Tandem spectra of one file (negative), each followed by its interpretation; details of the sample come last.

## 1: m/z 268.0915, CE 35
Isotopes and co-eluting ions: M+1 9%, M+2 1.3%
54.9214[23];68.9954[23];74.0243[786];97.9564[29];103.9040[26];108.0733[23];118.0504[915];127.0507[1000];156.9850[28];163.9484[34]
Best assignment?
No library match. No confident formula. By mass alone: 127.0507 C5H7N2O2-, 118.0504 C4H8NO3-, 74.0243 C2H4NO2-. Commonly read as 74.0243 (glycinate), though other structures fit. Retention 8.2 min.

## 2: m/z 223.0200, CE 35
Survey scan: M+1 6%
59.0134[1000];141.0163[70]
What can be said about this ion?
Reads as salt cluster ion (C6H9O6Na2-). Confidence 0.97. Retention 8.2 min.

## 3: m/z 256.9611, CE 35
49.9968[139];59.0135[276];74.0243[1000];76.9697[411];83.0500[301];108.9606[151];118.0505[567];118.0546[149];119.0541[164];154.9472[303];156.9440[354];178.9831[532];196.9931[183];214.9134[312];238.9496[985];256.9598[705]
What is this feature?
Reads as inorganic or metal-containing ion. This scan alone may not settle the call. Confidence 0.78. The spectrum may be mixed. Retention 8.2 min.

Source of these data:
Source: Homo sapiens
Mass spectrometer: Thermo Orbitrap Fusion Lumos Tribrid
This injection: material: bone marrow serum; clinical group: leukemia, long-term responder to CD19 CAR T therapy; treatment: CD19 CAR T cell therapy; method: HILIC negative; time: day 28 after CAR T infusion; sample source: Bone marrow serum
Dataset: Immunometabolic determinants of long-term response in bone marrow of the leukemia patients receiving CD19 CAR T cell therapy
